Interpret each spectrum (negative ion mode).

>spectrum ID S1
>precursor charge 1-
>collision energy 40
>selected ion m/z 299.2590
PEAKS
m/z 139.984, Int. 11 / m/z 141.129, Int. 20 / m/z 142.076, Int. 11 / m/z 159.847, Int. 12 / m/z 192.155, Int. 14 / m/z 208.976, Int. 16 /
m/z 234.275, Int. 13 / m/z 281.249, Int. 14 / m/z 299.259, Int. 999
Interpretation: The ion is C18H35O3-. Retention 566 s.

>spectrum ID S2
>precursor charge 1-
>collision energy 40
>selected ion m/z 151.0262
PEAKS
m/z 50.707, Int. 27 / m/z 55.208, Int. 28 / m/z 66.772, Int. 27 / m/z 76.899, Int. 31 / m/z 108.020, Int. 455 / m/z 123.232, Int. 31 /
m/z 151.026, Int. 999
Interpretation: [M-H]- of C5H4N4O2; best candidate, uncertain: Oxypurinol, O=c1nc2[nH][nH]cc-2c(=O)[nH]1. A better scan would help confirm this. (p = 0.52). Retention 95 s.
Fragment ions: 151.026 C5H3N4O2- (precursor) | 108.020 C4H2N3O- (HNCO lost)
Candidates for C5H4N4O2 [M-H]-, with the chance of each: Oxypurinol, O=c1nc2[nH][nH]cc-2c(=O)[nH]1: 0.52 | none of these: 0.48

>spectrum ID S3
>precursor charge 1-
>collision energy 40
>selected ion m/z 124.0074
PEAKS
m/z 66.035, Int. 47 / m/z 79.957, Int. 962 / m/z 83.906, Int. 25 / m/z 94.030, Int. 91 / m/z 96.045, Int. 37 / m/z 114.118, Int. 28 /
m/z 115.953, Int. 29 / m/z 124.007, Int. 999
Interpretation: [M-H]- of C2H7NO3S; best candidate, uncertain: Taurine, NCCS(=O)(=O)O. Class: Organic sulfonic acids and derivatives. (p = 0.69). Retention 207 s.
Candidates for C2H7NO3S [M-H]-, with the chance of each: Taurine, NCCS(=O)(=O)O: 0.69 | none of these: 0.31

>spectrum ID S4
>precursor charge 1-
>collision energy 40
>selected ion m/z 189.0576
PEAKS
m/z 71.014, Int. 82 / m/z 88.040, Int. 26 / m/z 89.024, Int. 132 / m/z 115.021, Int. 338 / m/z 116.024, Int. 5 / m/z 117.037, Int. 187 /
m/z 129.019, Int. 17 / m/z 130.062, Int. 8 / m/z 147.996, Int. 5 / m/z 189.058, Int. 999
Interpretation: No confident match or formula. Retention 42 s.

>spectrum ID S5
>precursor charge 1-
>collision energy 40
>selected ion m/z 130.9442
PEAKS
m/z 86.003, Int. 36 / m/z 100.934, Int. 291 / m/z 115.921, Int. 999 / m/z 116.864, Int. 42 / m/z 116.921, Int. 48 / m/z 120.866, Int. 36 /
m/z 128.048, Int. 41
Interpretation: Likely inorganic or metal-containing ion. (p = 0.80). Retention 567 s.

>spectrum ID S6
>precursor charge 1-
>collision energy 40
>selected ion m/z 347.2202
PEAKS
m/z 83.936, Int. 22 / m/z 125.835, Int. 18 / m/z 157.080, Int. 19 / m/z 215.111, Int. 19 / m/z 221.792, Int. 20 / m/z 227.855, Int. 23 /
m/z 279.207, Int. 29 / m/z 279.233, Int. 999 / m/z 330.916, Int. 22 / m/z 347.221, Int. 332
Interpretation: Probably FA 18:2, C18H32O2, as [M-H+HCOONa]-. Another ion of the same compound would help confirm this. (p = 0.80). Retention 606 s.
Fragment ions: 347.221 C19H32NaO4- (precursor) | 279.233 C18H31O2- (CHNaO2 lost)

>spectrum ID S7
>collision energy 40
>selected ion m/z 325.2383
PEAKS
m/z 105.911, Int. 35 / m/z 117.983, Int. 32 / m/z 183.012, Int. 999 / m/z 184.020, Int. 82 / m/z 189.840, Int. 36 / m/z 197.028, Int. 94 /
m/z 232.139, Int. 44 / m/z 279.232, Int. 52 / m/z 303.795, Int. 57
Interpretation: The ion is C19H33O4-. Another ion of the same compound would help confirm this. Retention 605 s.

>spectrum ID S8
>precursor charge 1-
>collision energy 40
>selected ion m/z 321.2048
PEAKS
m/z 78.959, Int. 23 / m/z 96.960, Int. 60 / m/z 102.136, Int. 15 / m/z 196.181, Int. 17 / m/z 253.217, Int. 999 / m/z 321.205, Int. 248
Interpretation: Tentative composition C17H30NaO4-. Another ion of the same compound would help confirm this. (p = 0.89). Retention 595 s.
Fragment ions: 321.205 C17H30NaO4- (precursor) | 253.217 C16H29O2- (CHNaO2 lost)

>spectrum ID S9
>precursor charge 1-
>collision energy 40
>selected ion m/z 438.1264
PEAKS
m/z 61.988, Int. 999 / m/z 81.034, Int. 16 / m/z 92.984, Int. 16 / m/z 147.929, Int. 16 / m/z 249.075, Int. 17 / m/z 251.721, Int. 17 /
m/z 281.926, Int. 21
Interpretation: Not annotated. Retention 275 s.

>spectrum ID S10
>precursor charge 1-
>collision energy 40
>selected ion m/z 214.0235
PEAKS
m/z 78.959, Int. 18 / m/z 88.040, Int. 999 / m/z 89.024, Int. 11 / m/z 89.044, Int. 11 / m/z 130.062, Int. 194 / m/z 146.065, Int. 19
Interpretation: Tentative formulas, best first: C3H9N3O6P- (score 0.11, explains 64%). Retention 43 s.

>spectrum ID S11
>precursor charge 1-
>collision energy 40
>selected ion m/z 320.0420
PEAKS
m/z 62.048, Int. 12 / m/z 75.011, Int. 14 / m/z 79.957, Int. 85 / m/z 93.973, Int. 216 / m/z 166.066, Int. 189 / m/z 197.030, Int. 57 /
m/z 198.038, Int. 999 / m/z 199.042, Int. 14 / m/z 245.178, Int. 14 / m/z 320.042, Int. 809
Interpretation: [M-H]- of C15H15NO3S2; best candidate, uncertain: 3-phenothiazin-10-ylpropane-1-sulfonic acid, O=S(=O)(O)CCCN1c2ccccc2Sc2ccccc21. Class: Benzothiazines. (p = 0.53). Retention 435 s.
Fragment ions: 320.042 C15H14NO3S2- (precursor) | 198.038 C12H8NS- | 166.066 C12H8N-
Candidates for C15H15NO3S2 [M-H]-, with the chance of each: 3-phenothiazin-10-ylpropane-1-sulfonic acid, O=S(=O)(O)CCCN1c2ccccc2Sc2ccccc21: 0.53 | none of these: 0.47

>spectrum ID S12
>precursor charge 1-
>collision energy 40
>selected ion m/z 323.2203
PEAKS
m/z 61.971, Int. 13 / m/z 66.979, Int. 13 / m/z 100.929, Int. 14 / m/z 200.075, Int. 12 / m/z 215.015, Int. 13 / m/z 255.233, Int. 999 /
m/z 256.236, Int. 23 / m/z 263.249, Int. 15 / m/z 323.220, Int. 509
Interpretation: Tentative composition C17H32NaO4-. Another ion of the same compound would help confirm this. (p = 0.77). Retention 616 s.
Fragment ions: 323.220 C17H32NaO4- (precursor) | 255.233 C16H31O2- (CHNaO2 lost)

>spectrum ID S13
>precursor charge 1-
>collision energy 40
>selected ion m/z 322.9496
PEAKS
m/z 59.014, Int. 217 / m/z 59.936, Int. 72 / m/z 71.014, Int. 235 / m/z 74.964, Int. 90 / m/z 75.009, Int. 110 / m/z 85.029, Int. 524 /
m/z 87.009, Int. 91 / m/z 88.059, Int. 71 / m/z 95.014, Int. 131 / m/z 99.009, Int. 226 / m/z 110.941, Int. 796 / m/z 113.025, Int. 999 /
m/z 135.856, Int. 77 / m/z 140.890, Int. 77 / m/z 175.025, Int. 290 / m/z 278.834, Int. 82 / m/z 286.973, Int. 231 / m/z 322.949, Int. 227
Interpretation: [M-H]- of C8H11Cl3O7; a weak lead is Urochloralic acid, O=C(O)C1OC(OCC(Cl)(Cl)Cl)C(O)C(O)C1O or something close to it. Class: Organooxygen compounds. (p = 0.51). Retention 178 s.
Fragment ions: 322.949 C8H10Cl3O7- (precursor) | 286.973 C8H9Cl2O7- (HCl lost) | 175.025 C6H7O6- | 113.025 C5H5O3- | 110.941 C2HCl2O- | 99.009 C4H3O3- | 95.014 C5H3O2- | 87.009 C3H3O3- | 85.029 C4H5O2- | 75.009 C2H3O3- | 74.964 C2ClO- | 71.014 C3H3O2- | 59.014 C2H3O2-
Candidates for C8H11Cl3O7 [M-H]-, with the chance of each: Urochloralic acid, O=C(O)C1OC(OCC(Cl)(Cl)Cl)C(O)C(O)C1O: 0.33 | O=C(O)C1OC(OC(Cl)(Cl)CCl)C(O)C(O)C1O: 0.12 | O=C(O)C1OC(OC(Cl)C(Cl)Cl)C(O)C(O)C1O (in silico): 0.05 | none of these: 0.50

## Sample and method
Species: Homo sapiens
Acquired on: Thermo Q Exactive HF-X Orbitrap
Preparation in this study: Cells extracted with methanol:acetonitrile:water (2:2:1), dried, reconstituted in 50% methanol; UPLC BEH C18, positive and negative ESI, Q Exactive HF-X, full scan 70-1050 m/z with data-dependent MS/MS.
This injection: treatment: beta-glucan plus physiologic carbon sources; method: reversed phase C18, negative mode; material: monocytes (cultured cells); chromatography: Reversed phase; ACQUITY UPLC BEH C18 (100 x 2.1mm,1.7um)
Data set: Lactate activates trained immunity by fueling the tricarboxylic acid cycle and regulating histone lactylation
